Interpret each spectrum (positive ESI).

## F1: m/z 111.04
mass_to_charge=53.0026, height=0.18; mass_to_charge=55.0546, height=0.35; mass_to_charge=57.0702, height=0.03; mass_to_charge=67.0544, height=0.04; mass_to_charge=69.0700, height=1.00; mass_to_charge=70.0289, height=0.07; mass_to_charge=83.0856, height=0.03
Formula: undetermined. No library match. Eluted at 16.1 min.

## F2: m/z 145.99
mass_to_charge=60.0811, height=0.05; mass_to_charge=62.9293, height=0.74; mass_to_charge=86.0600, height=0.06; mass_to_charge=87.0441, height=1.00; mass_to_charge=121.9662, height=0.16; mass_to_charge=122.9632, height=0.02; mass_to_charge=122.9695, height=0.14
Formula: undetermined. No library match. Eluted at 16.1 min.

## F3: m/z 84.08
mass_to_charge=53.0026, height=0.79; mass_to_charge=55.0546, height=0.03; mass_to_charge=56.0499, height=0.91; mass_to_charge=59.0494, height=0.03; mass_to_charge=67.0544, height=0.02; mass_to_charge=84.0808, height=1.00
By mass alone: 56.0499 C3H6N+. Formula: undetermined. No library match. Eluted at 16.2 min.

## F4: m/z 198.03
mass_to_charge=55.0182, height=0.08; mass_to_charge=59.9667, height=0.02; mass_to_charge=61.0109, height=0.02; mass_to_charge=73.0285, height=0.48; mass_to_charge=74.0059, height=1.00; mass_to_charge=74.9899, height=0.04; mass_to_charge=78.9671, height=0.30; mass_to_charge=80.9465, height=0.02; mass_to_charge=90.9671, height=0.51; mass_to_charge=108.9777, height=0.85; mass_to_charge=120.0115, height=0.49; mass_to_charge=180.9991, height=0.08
By mass alone: 55.0182 C3H3O+. Formula: undetermined. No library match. Eluted at 16.2 min.

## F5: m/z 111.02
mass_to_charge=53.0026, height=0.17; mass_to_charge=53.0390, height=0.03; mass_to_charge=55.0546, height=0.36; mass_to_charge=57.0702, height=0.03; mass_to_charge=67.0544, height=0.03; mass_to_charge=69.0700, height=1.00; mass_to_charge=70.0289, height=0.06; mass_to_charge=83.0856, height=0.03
Formula: undetermined. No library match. Eluted at 16.2 min.

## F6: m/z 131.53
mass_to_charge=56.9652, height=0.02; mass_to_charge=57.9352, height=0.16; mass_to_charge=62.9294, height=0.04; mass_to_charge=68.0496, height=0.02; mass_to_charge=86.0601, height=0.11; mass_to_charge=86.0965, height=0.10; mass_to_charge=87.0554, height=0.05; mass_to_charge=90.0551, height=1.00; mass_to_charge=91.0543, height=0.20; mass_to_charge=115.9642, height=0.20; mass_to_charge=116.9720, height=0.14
Formula: undetermined. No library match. Eluted at 16.2 min.

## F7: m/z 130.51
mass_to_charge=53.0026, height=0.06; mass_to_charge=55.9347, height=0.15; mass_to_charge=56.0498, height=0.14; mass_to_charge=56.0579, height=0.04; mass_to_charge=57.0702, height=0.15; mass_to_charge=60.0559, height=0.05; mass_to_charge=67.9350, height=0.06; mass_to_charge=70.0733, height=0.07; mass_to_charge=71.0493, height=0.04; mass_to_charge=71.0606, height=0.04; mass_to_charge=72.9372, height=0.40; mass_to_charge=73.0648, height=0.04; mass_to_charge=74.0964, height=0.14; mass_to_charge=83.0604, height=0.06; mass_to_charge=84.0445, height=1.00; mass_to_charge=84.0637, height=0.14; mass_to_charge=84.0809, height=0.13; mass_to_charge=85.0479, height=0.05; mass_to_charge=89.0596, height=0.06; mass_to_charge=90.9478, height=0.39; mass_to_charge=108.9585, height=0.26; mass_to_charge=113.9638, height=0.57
Formula: undetermined. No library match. Eluted at 16.2 min.

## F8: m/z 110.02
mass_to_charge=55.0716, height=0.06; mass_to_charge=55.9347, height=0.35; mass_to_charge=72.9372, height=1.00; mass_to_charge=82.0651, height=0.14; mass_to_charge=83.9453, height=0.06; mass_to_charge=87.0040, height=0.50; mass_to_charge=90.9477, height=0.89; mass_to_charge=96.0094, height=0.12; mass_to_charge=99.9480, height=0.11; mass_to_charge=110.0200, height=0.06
Likely inorganic or metal-containing ion. Eluted at 16.3 min.

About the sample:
MS platform: Q Exactive
Study design: Reference metabolite standards were measured by pHILIC and HILIC LC-MS and MS/MS for metabolite identification. Standards were split into three mixtures to limit solubility, co-elution and isomer problems.
Material: metabolite standard mixture 3 (sugars, organic acids, phosphates, nucleotides)
Run type: standard
Method: MS/MS fragmentation, positive mode
Dataset: Glasgow Polyomics Metabolite Standards (mainly amino acid, sugar, nucleotide, and TCA cycle metabolism) measured with pHILIC and HILIC gradients
